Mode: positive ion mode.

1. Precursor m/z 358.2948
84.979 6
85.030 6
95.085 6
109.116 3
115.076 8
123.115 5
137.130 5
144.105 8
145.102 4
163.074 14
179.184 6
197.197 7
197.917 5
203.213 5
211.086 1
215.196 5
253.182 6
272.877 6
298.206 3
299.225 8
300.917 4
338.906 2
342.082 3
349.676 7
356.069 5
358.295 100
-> Tentative composition C20H40NO4+. Elutes at 5.3 min.

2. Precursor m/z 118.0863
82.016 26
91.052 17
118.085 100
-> The ion is C5H12NO2+. A better scan would help confirm this. Elutes at 5.5 min.

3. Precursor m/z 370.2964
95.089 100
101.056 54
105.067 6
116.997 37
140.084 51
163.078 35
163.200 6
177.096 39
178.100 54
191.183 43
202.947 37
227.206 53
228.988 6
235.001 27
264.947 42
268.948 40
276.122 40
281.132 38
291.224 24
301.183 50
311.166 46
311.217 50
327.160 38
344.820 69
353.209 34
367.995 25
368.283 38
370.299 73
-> Tentative composition C21H40NO4+. A better scan would help confirm this. Some main peaks are unassigned, so the spectrum may be mixed. Elutes at 5.3 min.

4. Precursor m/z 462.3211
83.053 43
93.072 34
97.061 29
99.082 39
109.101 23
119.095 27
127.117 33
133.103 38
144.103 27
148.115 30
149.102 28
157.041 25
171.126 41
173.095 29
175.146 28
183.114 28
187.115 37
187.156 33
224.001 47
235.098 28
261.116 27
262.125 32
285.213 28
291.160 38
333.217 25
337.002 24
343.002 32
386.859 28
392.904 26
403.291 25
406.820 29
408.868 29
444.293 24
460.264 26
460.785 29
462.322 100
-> Tentative composition C27H44NO5+. Some main peaks are unassigned, so the spectrum may be mixed. Elutes at 5.3 min.

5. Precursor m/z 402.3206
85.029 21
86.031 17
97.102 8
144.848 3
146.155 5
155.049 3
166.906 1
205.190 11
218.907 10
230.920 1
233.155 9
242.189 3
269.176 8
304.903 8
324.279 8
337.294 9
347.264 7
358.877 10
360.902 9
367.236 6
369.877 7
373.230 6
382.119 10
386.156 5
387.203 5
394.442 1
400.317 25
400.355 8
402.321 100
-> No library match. No confident formula. Low-mass fragments fit 146.155 C8H20NO+, 97.102 C7H13+, 85.029 C4H5O2+. Elutes at 5.2 min.

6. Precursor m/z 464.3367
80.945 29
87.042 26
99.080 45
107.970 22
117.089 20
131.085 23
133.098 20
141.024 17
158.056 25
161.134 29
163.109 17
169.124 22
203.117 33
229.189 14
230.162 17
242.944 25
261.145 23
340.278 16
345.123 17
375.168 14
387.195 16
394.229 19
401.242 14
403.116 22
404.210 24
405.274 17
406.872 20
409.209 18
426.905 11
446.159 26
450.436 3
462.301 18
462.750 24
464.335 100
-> Tentative composition C27H46NO5+. Some main peaks are unassigned, so the spectrum may be mixed. Elutes at 5.4 min.

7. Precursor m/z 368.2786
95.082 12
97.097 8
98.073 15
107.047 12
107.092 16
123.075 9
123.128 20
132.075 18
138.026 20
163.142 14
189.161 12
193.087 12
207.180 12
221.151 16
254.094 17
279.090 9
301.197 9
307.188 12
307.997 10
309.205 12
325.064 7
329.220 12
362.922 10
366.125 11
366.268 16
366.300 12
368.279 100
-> Tentative composition C21H38NO4+. A better scan would help confirm this. Some main peaks are unassigned, so the spectrum may be mixed. Elutes at 5.1 min.

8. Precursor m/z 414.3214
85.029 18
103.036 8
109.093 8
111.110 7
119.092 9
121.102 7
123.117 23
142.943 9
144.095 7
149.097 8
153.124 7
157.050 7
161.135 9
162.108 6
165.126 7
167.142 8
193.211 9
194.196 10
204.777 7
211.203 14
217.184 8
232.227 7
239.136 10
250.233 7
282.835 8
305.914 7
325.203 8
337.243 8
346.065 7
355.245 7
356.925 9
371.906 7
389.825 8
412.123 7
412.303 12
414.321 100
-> Tentative composition C23H44NO5+. Elutes at 5.3 min.

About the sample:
Organism or sample type: Homo sapiens
Instrument: maXis
Study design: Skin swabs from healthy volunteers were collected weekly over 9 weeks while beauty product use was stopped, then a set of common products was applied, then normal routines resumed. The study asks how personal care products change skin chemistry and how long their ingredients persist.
This injection: clinical group: healthy; material: skin swab, Armpit; method: C18 positive ESI, maXis Q-TOF; treatment: personal products resumed; time: week 9
Study: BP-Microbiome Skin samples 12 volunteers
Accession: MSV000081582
